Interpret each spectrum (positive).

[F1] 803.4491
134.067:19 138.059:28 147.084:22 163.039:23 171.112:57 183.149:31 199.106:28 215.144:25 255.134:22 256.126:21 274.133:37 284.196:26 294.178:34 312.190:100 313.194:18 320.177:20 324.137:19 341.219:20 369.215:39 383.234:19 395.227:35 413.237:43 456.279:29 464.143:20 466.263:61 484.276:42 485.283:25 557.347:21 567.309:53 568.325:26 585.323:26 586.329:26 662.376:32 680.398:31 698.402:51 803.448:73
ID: Likely formula C35H62N8O13 ([M+H]+, ion C35H63N8O13+). Likely class: Polypeptides. A better scan would help confirm this. Confidence 0.89. Observed at 3.9 min.
Peak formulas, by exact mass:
  803.448 C35H63N8O13+ (precursor)
  369.215 C22H29N2O3+
  284.196 C14H26N3O3+
  199.106 C9H15N2O3+
  183.149 C10H19N2O+
  171.112 C8H15N2O2+

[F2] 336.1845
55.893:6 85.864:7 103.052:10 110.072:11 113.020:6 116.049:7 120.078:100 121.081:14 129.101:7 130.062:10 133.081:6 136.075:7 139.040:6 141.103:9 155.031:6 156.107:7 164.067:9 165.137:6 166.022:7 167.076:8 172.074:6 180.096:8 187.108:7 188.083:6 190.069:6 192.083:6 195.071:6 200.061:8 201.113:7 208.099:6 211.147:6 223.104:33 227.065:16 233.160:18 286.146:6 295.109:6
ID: By mass alone: 136.075 C8H10NO+, 116.049 C8H6N+. Observed at 4.1 min.

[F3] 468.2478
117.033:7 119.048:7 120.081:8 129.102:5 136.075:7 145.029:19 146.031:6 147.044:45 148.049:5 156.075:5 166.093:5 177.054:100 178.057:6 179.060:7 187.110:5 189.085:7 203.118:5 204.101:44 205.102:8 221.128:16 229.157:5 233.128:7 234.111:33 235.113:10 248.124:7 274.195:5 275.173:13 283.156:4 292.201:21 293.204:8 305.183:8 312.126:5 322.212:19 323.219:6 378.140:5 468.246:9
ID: Tentatively COc1cc(C=CC(=O)NCCCCN(CCCN)C(=O)C=Cc2ccc(O)cc2)ccc1O or a related isomer (C26H33N3O5, [M+H]+). Confidence 0.52. Observed at 4.2 min.
Peak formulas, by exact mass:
  468.246 C26H34N3O5+ (precursor)
  322.212 C17H28N3O3+
  305.183 C17H25N2O3+
  292.201 C16H26N3O2+
  275.173 C16H23N2O2+
  248.124 C9H18N3O5+
  234.111 C13H16NO3+
  233.128 C13H17N2O2+
  221.128 C12H17N2O2+
  204.101 C12H14NO2+
  189.085 C7H13N2O4+
  187.110 C13H15O+
  177.054 C10H9O3+
  147.044 C9H7O2+
  136.075 C8H10NO+
  129.102 C6H13N2O+
  120.081 C8H10N+
  119.048 C8H7O+
  117.033 C8H5O+
Chance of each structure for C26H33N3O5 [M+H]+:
  COc1cc(C=CC(=O)NCCCCN(CCCN)C(=O)C=Cc2ccc(O)cc2)ccc1O, p=11%
  COc1cc(C=CC(=O)NCCCCNCCCNC(=O)C=Cc2ccc(O)cc2)ccc1O, p=11%
  COc1cc(C=CC(=O)N(CCCCN)CCCNC(=O)C=Cc2ccc(O)cc2)ccc1O, p=10%
  COc1cc(C=CC(=O)NCCCNCCCCNC(=O)C=Cc2ccc(O)cc2)ccc1O, p=5%
  none of these, p=63%

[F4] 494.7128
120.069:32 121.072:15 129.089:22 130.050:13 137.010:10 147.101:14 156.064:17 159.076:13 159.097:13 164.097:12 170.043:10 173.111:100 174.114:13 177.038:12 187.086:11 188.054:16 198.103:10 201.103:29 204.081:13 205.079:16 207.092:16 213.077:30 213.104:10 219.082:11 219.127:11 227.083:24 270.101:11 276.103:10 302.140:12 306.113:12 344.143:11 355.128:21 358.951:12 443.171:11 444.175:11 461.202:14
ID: By mass alone: 159.076 C6H11N2O3+, 130.050 C5H8NO3+. Observed at 3.6 min.

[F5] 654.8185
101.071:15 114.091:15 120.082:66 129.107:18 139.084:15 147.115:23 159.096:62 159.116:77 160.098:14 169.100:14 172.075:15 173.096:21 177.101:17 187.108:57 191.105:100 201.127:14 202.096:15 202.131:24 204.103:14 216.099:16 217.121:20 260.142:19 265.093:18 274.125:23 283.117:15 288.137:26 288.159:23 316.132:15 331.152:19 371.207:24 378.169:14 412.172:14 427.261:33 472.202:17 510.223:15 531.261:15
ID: By mass alone: 169.100 C13H13+, 159.116 C12H15+, 147.115 C11H15+, 101.071 C4H9N2O+. Observed at 3.8 min.

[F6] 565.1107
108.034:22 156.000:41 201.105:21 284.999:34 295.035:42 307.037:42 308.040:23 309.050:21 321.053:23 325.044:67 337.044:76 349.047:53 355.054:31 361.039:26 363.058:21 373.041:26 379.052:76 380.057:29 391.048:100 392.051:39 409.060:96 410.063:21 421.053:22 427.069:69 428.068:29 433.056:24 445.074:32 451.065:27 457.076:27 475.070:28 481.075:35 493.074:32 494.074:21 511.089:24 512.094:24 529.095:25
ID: Ranked ion formulas (unconfirmed): C24H25N2O12S+, score 0.13. Observed at 3.7 min.

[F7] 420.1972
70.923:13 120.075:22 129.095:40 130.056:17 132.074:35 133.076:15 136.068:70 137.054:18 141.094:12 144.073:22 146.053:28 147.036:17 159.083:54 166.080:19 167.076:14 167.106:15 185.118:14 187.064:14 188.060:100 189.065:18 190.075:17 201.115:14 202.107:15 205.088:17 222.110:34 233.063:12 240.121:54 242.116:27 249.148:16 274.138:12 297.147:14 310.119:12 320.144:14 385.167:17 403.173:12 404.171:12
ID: Losses from the precursor: C6H10O4 to 274.138. Observed at 4.3 min.

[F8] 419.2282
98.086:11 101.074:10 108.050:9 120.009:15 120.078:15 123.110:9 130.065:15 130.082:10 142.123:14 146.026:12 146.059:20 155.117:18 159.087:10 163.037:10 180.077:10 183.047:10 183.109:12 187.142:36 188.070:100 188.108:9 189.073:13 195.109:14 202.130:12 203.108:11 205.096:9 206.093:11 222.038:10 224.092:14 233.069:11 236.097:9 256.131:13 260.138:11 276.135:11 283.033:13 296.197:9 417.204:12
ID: Likely formula C21H30N4O5 ([M+H]+, ion C21H31N4O5+). Confidence 0.76. Observed at 4.1 min.
Peak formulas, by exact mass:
  296.197 C15H26N3O3+
  276.135 C19H18NO+
  260.138 C14H18N3O2+
  233.069 C12H11NO4+•
  224.092 C14H12N2O+•
  222.038 C10H8NO5+
  206.093 C12H14O3+•
  205.096 C11H13N2O2+
  195.109 C5H15N4O4+
  188.070 C11H10NO2+
  187.142 C9H19N2O2+
  183.109 C4H15N4O4+
  163.037 C9H7O3+
  159.087 C5H11N4O2+
  155.117 C8H15N2O+
  146.059 C9H8NO+
  142.123 C8H16NO+
  130.065 C9H8N+

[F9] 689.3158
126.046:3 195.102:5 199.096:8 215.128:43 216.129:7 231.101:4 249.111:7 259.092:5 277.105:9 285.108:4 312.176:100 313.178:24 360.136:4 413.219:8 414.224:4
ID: Ranked ion formulas (unconfirmed): C37H45N4O9+, score 0.10. Observed at 4.0 min.

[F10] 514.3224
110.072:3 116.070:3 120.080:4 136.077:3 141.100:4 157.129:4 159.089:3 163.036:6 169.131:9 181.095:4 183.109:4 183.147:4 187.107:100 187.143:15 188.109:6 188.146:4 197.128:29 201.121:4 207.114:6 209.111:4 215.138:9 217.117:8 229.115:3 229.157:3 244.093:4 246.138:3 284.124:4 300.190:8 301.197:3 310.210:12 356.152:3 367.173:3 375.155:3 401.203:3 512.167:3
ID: Likely formula C24H43N5O7 ([M+H]+, ion C24H44N5O7+). Confidence 0.74. Observed at 3.8 min.
Peak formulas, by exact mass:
  310.210 C16H28N3O3+
  300.190 C14H26N3O4+
  217.117 C9H17N2O4+
  215.138 C10H19N2O3+
  197.128 C10H17N2O2+
  187.143 C9H19N2O2+
  187.107 C8H15N2O3+

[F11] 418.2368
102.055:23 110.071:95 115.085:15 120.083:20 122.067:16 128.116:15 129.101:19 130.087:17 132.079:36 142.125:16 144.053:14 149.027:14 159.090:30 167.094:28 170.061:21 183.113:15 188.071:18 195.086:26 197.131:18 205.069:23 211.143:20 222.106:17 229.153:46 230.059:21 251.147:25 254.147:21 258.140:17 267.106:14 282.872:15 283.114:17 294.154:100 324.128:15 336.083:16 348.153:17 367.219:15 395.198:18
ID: By mass alone: 115.085 C5H11N2O+, 102.055 C4H8NO2+. Observed at 3.9 min.

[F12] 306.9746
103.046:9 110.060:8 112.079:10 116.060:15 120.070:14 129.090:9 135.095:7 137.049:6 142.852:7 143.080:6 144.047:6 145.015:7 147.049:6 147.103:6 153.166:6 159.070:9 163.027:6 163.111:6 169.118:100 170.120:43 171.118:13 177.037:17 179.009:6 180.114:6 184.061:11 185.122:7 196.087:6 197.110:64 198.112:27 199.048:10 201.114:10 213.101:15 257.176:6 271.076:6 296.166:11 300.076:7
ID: No confident match or formula. Observed at 3.6 min.

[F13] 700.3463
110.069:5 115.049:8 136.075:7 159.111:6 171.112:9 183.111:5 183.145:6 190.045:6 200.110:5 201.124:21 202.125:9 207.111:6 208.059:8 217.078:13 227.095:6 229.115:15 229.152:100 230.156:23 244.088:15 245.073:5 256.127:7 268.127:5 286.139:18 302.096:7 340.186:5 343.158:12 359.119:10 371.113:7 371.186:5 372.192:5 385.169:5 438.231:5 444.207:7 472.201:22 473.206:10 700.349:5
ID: Best ion formula, uncertain: C30H50N7O12+. Confidence 0.69. Observed at 3.8 min.
Peak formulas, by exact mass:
  700.349 C30H50N7O12+ (precursor)
  472.201 C19H30N5O9+
  256.127 C11H18N3O4+
  245.073 C4H13N4O8+
  229.115 C8H15N5O3+•
  208.059 C10H10NO4+
  207.111 C11H15N2O2+
  201.124 C9H17N2O3+
  171.112 C8H15N2O2+
  136.075 C8H10NO+
  115.049 C4H7N2O2+

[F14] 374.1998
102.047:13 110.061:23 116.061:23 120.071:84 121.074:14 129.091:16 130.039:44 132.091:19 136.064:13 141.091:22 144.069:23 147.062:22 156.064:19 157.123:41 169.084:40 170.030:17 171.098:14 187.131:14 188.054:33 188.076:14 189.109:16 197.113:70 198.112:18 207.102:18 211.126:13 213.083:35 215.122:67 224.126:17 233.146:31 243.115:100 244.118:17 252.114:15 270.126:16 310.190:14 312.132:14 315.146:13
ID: By mass alone: 141.091 C8H13O2+, 130.039 C7H4N3+, 129.091 C7H13O2+. Observed at 3.6 min.

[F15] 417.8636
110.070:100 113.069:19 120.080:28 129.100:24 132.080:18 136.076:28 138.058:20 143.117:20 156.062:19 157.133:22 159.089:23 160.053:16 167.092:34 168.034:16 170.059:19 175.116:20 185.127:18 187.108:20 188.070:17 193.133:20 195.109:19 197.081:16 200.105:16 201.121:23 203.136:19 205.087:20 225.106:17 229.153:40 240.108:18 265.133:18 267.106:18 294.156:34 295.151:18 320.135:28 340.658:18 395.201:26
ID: By mass alone: 136.076 C8H10NO+, 132.080 C9H10N+, 120.080 C8H10N+. Commonly read as 136.076 (tyrosine immonium), 120.080 (phenylalanine immonium), though other structures fit. Observed at 3.9 min.

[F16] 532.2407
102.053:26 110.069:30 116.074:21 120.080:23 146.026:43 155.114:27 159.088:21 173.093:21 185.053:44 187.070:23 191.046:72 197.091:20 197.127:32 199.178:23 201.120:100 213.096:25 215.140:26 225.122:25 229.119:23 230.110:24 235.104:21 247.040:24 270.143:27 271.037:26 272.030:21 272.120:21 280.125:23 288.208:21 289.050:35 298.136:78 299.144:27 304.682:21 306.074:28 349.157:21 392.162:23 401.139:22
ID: By mass alone: 120.080 C8H10N+. Commonly read as 120.080 (phenylalanine immonium), though other structures fit. Observed at 3.8 min.

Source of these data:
Organism: Homo sapiens
Mass spectrometer: maXis
Preparation in this study: C18 reversed-phase LC-MS/MS, positive polarity, maXis instrument.
Material: stool
Method: C18 LC-MS/MS, positive mode, maXis
Clinical group: inflammatory bowel disease
Title: IBD Biobank Stool Samples - C18-LC-MS/MS Positive Polarity
Keywords: Human, IBD, Stool
